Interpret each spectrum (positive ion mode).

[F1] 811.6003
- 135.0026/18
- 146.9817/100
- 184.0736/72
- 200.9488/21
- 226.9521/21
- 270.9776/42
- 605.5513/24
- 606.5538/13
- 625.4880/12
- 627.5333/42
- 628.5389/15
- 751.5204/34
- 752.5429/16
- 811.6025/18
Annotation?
Tentative composition C46H85NO8P+. What was isolated is the M+1 isotope of that ion. Retention 671 s.

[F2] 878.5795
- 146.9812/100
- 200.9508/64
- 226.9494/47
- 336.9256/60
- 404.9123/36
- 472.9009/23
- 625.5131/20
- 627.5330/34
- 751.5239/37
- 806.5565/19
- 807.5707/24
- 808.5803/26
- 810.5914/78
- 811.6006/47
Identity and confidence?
Tentative composition C47H86NNaO10P+. Another ion of the same compound would help confirm this. Confidence 0.70. Retention 734 s.
Peaks: m/z 146.9812 C2H5NaO4P+

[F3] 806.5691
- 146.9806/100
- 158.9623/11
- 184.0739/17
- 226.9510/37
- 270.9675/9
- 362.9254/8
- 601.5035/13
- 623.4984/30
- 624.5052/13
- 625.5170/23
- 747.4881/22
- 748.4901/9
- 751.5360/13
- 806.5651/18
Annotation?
Tentative composition C46H81NO8P+. A better scan would help confirm this. Retention 652 s.

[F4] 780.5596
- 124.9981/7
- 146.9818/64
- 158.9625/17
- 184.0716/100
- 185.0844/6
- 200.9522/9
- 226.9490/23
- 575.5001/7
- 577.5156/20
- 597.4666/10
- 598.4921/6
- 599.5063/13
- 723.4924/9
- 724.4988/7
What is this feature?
C44H79NO8P+; most likely C44H78NO8P as [M+H]+. No structure assigned. Likely class: Glycerophospholipids. A better scan would help confirm this. Confidence 0.82. Retention 725 s.
Peaks: m/z 723.4924 C41H72O8P+ loss of C3H7N; m/z 599.5063 C39H67O4+; m/z 577.5156 C37H69O4+; m/z 575.5001 C37H67O4+; m/z 184.0716 C5H15NO4P+; m/z 124.9981 C2H6O4P+

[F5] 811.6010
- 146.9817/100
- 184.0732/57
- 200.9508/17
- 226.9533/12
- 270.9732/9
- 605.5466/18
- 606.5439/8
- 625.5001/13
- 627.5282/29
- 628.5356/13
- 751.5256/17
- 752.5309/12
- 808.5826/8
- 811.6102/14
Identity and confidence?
Tentative composition C46H85NO8P+. What was isolated is the M+1 isotope of that ion. Confidence 0.76. Retention 614 s.

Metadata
Source given for the study: animalia
Acquired on: maXis
Preparation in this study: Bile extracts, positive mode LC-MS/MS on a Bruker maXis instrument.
Method: positive mode LC-MS/MS, maXis
Material: bile
Project: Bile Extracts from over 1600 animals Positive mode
